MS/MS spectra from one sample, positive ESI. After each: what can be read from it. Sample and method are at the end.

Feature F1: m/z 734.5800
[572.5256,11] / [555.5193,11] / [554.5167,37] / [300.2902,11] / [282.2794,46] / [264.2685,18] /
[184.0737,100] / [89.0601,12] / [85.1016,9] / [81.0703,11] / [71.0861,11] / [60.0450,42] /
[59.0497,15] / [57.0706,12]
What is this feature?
Precursor loses C6H10O5 to 572.5256, C6H12O6 to 554.5167. Low-mass fragments fit 89.0601 C4H9O2+, 85.1016 C6H13+, 81.0703 C6H9+, 71.0861 C5H11+, 60.0450 C2H6NO+, 59.0497 C3H7O+, 57.0706 C4H9+. Tentative formulas, best first: C39H81N3O7P+, score 0.11. Retention time: 5.9 min.

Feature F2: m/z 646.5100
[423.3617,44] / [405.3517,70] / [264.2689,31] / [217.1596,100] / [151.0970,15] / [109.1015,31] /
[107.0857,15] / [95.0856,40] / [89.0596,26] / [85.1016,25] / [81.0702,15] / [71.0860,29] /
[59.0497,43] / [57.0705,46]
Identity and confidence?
Low-mass fragments fit 109.1015 C8H13+, 107.0857 C8H11+, 95.0856 C7H11+, 89.0596 C4H9O2+, 85.1016 C6H13+, 81.0702 C6H9+, 71.0860 C5H11+, 59.0497 C3H7O+, 57.0705 C4H9+. Retention time: 5.9 min.

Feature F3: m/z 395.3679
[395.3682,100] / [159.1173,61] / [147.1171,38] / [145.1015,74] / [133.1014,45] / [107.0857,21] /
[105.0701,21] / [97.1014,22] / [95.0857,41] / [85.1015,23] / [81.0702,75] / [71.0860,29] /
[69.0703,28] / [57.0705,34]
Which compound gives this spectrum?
C29H47+; most likely C29H50O2 as [M+H-2H2O]+. No structure assigned. Confidence 0.86. Retention time: 5.8 min.
Assigned peaks: 395.3682: C29H47+ (precursor) | 159.1173: C12H15+ | 147.1171: C11H15+ | 145.1015: C11H13+ | 133.1014: C10H13+ | 107.0857: C8H11+ | 105.0701: C8H9+ | 97.1014: C7H13+ | 95.0857: C7H11+ | 85.1015: C6H13+ | 81.0702: C6H9+ | 71.0860: C5H11+ | 69.0703: C5H9+ | 57.0705: C4H9+

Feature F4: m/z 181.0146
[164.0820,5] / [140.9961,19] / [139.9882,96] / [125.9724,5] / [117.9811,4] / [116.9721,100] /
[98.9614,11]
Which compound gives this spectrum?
Likely inorganic or metal-containing ion. Confidence 0.80. Retention time: 5.8 min.

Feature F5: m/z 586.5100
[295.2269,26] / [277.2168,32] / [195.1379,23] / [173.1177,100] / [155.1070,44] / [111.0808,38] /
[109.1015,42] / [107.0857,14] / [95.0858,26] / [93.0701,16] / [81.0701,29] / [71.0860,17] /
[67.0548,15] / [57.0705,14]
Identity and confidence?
Low-mass fragments fit 173.1177 C9H17O3+, 155.1070 C9H15O2+, 111.0808 C7H11O+, 109.1015 C8H13+, 107.0857 C8H11+, 95.0858 C7H11+, 93.0701 C7H9+, 81.0701 C6H9+, 71.0860 C5H11+, 67.0548 C5H7+, 57.0705 C4H9+. Retention time: 5.8 min.

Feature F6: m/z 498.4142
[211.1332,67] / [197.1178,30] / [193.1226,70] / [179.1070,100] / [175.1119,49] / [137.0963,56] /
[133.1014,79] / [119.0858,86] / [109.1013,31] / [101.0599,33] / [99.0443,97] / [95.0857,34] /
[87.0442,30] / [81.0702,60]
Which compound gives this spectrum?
Ion formula probably C29H56NO5+. Another ion of the same compound would help confirm this. Confidence 0.71. Retention time: 5.8 min.
Assigned peaks: 211.1332: C12H19O3+ | 197.1178: C11H17O3+ | 193.1226: C12H17O2+ | 179.1070: C11H15O2+ | 175.1119: C12H15O+ | 137.0963: C9H13O+ | 133.1014: C10H13+ | 119.0858: C9H11+ | 109.1013: C8H13+ | 101.0599: C5H9O2+ | 99.0443: C5H7O2+ | 95.0857: C7H11+ | 87.0442: C4H7O2+ | 81.0702: C6H9+

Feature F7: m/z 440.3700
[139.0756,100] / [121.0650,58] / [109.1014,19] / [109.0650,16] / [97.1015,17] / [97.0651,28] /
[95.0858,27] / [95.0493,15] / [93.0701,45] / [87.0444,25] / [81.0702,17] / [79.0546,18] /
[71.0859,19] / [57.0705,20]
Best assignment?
Low-mass fragments fit 121.0650 C8H9O+, 109.1014 C8H13+, 109.0650 C7H9O+, 97.1015 C7H13+, 97.0651 C6H9O+, 95.0858 C7H11+, 95.0493 C6H7O+, 93.0701 C7H9+, 87.0444 C4H7O2+, 81.0702 C6H9+, 79.0546 C6H7+, 71.0859 C5H11+, 57.0705 C4H9+. Retention time: 5.9 min.

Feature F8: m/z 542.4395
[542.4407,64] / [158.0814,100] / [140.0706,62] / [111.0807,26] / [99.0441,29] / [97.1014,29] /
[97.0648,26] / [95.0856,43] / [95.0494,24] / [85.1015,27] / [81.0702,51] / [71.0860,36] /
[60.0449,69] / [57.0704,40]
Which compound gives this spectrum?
Ion formula probably C31H60NO6+. This scan alone may not settle the call. Confidence 0.79. Retention time: 5.8 min.
Assigned peaks: 542.4407: C31H60NO6+ (precursor) | 158.0814: C7H12NO3+ | 111.0807: C7H11O+ | 99.0441: C5H7O2+ | 97.1014: C7H13+ | 97.0648: C6H9O+ | 95.0856: C7H11+ | 95.0494: C6H7O+ | 85.1015: C6H13+ | 81.0702: C6H9+ | 71.0860: C5H11+ | 57.0704: C4H9+

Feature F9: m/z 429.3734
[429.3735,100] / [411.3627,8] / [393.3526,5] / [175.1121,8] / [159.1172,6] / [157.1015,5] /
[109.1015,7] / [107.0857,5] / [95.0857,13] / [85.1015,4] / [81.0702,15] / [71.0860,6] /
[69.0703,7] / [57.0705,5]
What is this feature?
[M+H]+ of C29H48O2; a weak lead is CCC(CCC(C)C1CCC2C3C(=O)C=C4CC(O)CCC4(C)C3CCC12C)C(C)C or something close to it. Confidence 0.50. Retention time: 5.9 min.
Assigned peaks: 429.3735: C29H49O2+ (precursor) | 411.3627: C29H47O+ loss of H2O | 393.3526: C29H45+ loss of 2 H2O | 175.1121: C12H15O+ | 159.1172: C12H15+ | 157.1015: C12H13+ | 109.1015: C8H13+ | 107.0857: C8H11+ | 95.0857: C7H11+ | 85.1015: C6H13+ | 81.0702: C6H9+ | 71.0860: C5H11+ | 69.0703: C5H9+ | 57.0705: C4H9+
Candidates for C29H48O2 [M+H]+, with the chance of each: CCC(CCC(C)C1CCC2C3C(=O)C=C4CC(O)CCC4(C)C3CCC12C)C(C)C, p=24% | 6alpha-hydroxystigmast-4-en-3-one, CCC(CCC(C)C1CCC2C3CC(O)C4=CC(=O)CCC4(C)C3CCC12C)C(C)C, p=10% | CCC(CCC(C)C1CCC2C3C(C=O)=C4CC(O)CCC4(C)C3CCC12C)C(C)C, p=5% | something else, p=61%

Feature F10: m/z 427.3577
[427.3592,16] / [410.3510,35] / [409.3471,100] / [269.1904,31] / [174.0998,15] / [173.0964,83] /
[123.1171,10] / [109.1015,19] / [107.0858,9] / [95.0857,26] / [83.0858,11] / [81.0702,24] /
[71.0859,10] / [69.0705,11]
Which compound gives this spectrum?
C29H47O2+; most likely C29H46O2 as [M+H]+. No structure assigned. Confidence 0.86. Retention time: 5.9 min.
Assigned peaks: 427.3592: C29H47O2+ (precursor) | 409.3471: C29H45O+ loss of H2O | 269.1904: C19H25O+ | 173.0964: C12H13O+ | 123.1171: C9H15+ | 109.1015: C8H13+ | 107.0858: C8H11+ | 95.0857: C7H11+ | 83.0858: C6H11+ | 81.0702: C6H9+ | 71.0859: C5H11+ | 69.0705: C5H9+

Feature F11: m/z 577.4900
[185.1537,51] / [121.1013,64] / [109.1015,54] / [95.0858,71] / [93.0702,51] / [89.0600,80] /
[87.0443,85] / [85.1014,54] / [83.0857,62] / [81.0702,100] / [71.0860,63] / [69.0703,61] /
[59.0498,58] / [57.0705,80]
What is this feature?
Low-mass fragments fit 121.1013 C9H13+, 109.1015 C8H13+, 95.0858 C7H11+, 93.0702 C7H9+, 89.0600 C4H9O2+, 87.0443 C4H7O2+, 85.1014 C6H13+, 83.0857 C6H11+, 81.0702 C6H9+, 71.0860 C5H11+, 69.0703 C5H9+, 59.0498 C3H7O+, 57.0705 C4H9+. Retention time: 5.7 min.

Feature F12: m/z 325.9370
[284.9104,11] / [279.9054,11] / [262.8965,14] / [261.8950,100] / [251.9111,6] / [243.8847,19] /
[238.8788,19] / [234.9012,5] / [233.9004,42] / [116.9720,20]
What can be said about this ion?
Likely inorganic or metal-containing ion. Confidence 0.80. Retention time: 5.9 min.

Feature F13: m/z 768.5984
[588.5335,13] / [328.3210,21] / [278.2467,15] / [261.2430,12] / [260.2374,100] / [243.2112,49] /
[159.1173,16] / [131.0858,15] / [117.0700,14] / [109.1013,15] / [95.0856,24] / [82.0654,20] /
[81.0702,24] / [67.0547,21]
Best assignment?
A weak lead: HexCer 38:3;O3, C44H81NO9, [M+H]+. Confidence 0.87. Retention time: 5.9 min.
Assigned peaks: 328.3210: C20H42NO2+ | 260.2374: C18H30N+ | 243.2112: C18H27+ | 159.1173: C12H15+ | 131.0858: C10H11+ | 117.0700: C9H9+ | 109.1013: C8H13+ | 95.0856: C7H11+ | 82.0654: C5H8N+ | 81.0702: C6H9+ | 67.0547: C5H7+

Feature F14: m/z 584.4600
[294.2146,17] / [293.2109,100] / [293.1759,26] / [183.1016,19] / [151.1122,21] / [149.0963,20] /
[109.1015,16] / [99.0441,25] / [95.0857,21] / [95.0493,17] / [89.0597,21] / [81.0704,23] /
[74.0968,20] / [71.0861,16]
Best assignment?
Low-mass fragments fit 151.1122 C10H15O+, 149.0963 C10H13O+, 109.1015 C8H13+, 95.0857 C7H11+, 95.0493 C6H7O+, 89.0597 C4H9O2+, 81.0704 C6H9+, 74.0968 C4H12N+, 71.0861 C5H11+. Retention time: 5.8 min.

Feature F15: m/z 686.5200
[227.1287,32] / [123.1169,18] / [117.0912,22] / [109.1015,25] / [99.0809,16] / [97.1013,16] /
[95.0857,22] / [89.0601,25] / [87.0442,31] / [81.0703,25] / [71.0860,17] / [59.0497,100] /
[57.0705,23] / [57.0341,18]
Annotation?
Ion formula probably C38H72NO9+. Retention time: 5.8 min.
Assigned peaks: 227.1287: C12H19O4+ | 123.1169: C9H15+ | 117.0912: C6H13O2+ | 109.1015: C8H13+ | 99.0809: C6H11O+ | 97.1013: C7H13+ | 95.0857: C7H11+ | 87.0442: C4H7O2+ | 81.0703: C6H9+ | 71.0860: C5H11+ | 59.0497: C3H7O+ | 57.0705: C4H9+ | 57.0341: C3H5O+

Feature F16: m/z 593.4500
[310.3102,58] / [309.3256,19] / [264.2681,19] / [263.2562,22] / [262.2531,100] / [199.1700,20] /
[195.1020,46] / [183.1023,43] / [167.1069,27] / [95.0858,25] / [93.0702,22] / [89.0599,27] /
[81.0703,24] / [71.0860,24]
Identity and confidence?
Low-mass fragments fit 95.0858 C7H11+, 93.0702 C7H9+, 89.0599 C4H9O2+, 81.0703 C6H9+, 71.0860 C5H11+. Retention time: 5.8 min.

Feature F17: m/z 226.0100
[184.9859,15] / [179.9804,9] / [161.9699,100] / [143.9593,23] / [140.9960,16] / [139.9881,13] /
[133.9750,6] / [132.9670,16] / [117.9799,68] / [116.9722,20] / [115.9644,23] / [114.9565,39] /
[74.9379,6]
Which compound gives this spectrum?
Likely inorganic or metal-containing ion. Confidence 0.80. Retention time: 5.9 min.

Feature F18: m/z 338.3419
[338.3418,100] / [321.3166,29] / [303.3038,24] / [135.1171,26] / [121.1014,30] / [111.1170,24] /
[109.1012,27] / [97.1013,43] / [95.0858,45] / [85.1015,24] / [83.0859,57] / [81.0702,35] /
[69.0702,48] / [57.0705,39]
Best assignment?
C22H44NO+; most likely C22H43NO as [M+H]+. No structure assigned. Likely class: Fatty Acyls. Confidence 0.92. Retention time: 5.8 min.
Assigned peaks: 338.3418: C22H44NO+ (precursor) | 321.3166: C22H41O+ loss of NH3 | 303.3038: C22H39+ loss of H2O + NH3 | 135.1171: C10H15+ | 121.1014: C9H13+ | 111.1170: C8H15+ | 109.1012: C8H13+ | 97.1013: C7H13+ | 95.0858: C7H11+ | 85.1015: C6H13+ | 83.0859: C6H11+ | 81.0702: C6H9+ | 69.0702: C5H9+ | 57.0705: C4H9+

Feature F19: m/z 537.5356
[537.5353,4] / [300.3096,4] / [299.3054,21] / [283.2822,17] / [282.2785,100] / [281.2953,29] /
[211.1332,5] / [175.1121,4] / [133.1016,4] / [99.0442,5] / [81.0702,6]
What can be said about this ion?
[M+H]+ of C34H68N2O2; a weak lead is N-[2-(hexadecanoylamino)ethyl]hexadecanamide, CCCCCCCCCCCCCCCC(=O)NCCNC(=O)CCCCCCCCCCCCCCC or something close to it. Confidence 0.65. Retention time: 5.9 min.
Assigned peaks: 537.5353: C34H69N2O2+ (precursor) | 299.3054: C18H39N2O+ | 282.2785: C18H36NO+ | 281.2953: C18H37N2+ | 175.1121: C12H15O+ | 133.1016: C10H13+ | 99.0442: C5H7O2+ | 81.0702: C6H9+
Candidates for C34H68N2O2 [M+H]+, with the chance of each: N-[2-(hexadecanoylamino)ethyl]hexadecanamide, CCCCCCCCCCCCCCCC(=O)NCCNC(=O)CCCCCCCCCCCCCCC, p=65% | something else, p=35%

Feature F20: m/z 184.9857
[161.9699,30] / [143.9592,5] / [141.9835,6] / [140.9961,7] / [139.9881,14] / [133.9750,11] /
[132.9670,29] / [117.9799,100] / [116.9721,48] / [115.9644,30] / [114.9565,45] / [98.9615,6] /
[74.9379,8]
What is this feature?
Likely inorganic or metal-containing ion. Confidence 0.80. Retention time: 5.8 min.

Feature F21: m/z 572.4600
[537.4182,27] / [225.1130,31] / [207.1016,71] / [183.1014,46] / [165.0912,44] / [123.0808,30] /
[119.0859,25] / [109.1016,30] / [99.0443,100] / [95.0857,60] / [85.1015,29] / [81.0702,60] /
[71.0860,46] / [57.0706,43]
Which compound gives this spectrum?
Low-mass fragments fit 123.0808 C8H11O+, 119.0859 C9H11+, 109.1016 C8H13+, 99.0443 C5H7O2+, 95.0857 C7H11+, 85.1015 C6H13+, 81.0702 C6H9+, 71.0860 C5H11+, 57.0706 C4H9+. Retention time: 5.9 min.

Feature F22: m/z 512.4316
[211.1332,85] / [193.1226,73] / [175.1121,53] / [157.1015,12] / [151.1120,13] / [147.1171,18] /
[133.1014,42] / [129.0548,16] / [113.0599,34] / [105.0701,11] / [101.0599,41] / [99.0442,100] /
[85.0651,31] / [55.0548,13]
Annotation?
C30H58NO5+; most likely C30H54O5 as [M+NH4]+. No structure assigned. Confidence 0.78. Retention time: 5.9 min.
Assigned peaks: 211.1332: C12H19O3+ | 193.1226: C12H17O2+ | 175.1121: C12H15O+ | 157.1015: C12H13+ | 151.1120: C10H15O+ | 147.1171: C11H15+ | 133.1014: C10H13+ | 129.0548: C6H9O3+ | 113.0599: C6H9O2+ | 105.0701: C8H9+ | 101.0599: C5H9O2+ | 99.0442: C5H7O2+ | 85.0651: C5H9O+ | 55.0548: C4H7+

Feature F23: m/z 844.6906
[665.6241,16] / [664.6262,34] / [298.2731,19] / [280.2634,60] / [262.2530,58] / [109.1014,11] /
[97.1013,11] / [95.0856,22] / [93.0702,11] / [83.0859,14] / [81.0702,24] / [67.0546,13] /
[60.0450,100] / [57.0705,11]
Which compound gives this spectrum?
A weak lead: HexCer 42:1;O4, C48H93NO10, [M+H]+. Confidence 0.62. Retention time: 5.8 min.
Assigned peaks: 665.6241: C46H81O2+ | 664.6262: C42H82NO4+ | 298.2731: C18H36NO2+ | 280.2634: C18H34NO+ | 262.2530: C18H32N+ | 109.1014: C8H13+ | 97.1013: C7H13+ | 95.0856: C7H11+ | 93.0702: C7H9+ | 83.0859: C6H11+ | 81.0702: C6H9+ | 67.0546: C5H7+ | 60.0450: C2H6NO+ | 57.0705: C4H9+

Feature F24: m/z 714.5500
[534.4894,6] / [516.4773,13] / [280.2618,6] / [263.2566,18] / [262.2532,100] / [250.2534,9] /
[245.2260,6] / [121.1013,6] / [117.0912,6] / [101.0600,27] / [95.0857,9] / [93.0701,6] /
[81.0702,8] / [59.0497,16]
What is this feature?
A weak lead: HexCer 34:2;O3, C40H75NO9, [M+H]+. Confidence 0.63. Retention time: 5.8 min.
Assigned peaks: 534.4894: C34H64NO3+ | 516.4773: C34H62NO2+ | 262.2532: C18H32N+ | 250.2534: C17H32N+ | 245.2260: C18H29+ | 121.1013: C9H13+ | 117.0912: C6H13O2+ | 101.0600: C5H9O2+ | 95.0857: C7H11+ | 93.0701: C7H9+ | 81.0702: C6H9+ | 59.0497: C3H7O+

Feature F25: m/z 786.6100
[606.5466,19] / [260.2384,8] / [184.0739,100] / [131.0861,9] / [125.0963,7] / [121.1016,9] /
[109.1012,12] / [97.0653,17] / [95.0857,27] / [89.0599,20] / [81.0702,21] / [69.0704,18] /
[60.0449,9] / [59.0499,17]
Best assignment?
Precursor loses C6H12O6 to 606.5466. Low-mass fragments fit 131.0861 C10H11+, 125.0963 C8H13O+, 121.1016 C9H13+, 109.1012 C8H13+, 97.0653 C6H9O+, 95.0857 C7H11+, 89.0599 C4H9O2+, 81.0702 C6H9+, 69.0704 C5H9+, 60.0449 C2H6NO+, 59.0499 C3H7O+. Retention time: 5.7 min.

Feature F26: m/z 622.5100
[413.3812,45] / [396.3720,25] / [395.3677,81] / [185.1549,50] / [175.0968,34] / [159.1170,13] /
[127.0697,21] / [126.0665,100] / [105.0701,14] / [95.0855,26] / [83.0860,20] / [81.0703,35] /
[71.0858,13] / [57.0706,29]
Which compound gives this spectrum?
Low-mass fragments fit 159.1170 C12H15+, 105.0701 C8H9+, 95.0855 C7H11+, 83.0860 C6H11+, 81.0703 C6H9+, 71.0858 C5H11+, 57.0706 C4H9+. Retention time: 5.9 min.

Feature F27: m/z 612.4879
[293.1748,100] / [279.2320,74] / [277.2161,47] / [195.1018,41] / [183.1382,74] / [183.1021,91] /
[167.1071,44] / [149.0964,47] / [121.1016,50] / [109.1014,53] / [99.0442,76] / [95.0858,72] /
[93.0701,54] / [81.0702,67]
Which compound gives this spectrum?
Low-mass fragments fit 149.0964 C10H13O+, 121.1016 C9H13+, 109.1014 C8H13+, 99.0442 C5H7O2+, 95.0858 C7H11+, 93.0701 C7H9+, 81.0702 C6H9+. Retention time: 5.9 min.

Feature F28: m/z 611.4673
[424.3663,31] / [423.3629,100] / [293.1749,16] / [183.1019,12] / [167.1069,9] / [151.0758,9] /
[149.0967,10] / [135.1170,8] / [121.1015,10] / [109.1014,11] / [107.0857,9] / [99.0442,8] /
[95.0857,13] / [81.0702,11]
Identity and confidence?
Ion formula probably C39H63O5+. Confidence 0.68. Retention time: 5.9 min.
Assigned peaks: 423.3629: C30H47O+ | 293.1749: C17H25O4+ | 183.1019: C10H15O3+ | 167.1069: C10H15O2+ | 151.0758: C9H11O2+ | 149.0967: C10H13O+ | 135.1170: C10H15+ | 121.1015: C9H13+ | 109.1014: C8H13+ | 107.0857: C8H11+ | 99.0442: C5H7O2+ | 95.0857: C7H11+ | 81.0702: C6H9+

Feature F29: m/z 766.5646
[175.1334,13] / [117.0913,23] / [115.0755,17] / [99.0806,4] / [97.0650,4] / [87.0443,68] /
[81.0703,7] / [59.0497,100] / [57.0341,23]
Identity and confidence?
Low-mass fragments fit 117.0913 C6H13O2+, 87.0443 C4H7O2+, 81.0703 C6H9+, 59.0497 C3H7O+, 57.0341 C3H5O+. Retention time: 5.9 min.

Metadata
Sample origin: Homo sapiens
MS platform: Q Exactive
Time: day 5
Extract: ethanol-water (9:1)
Material: feces
Method: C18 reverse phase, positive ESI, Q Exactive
Tags: SEED, untargeted metabolomics, fecal
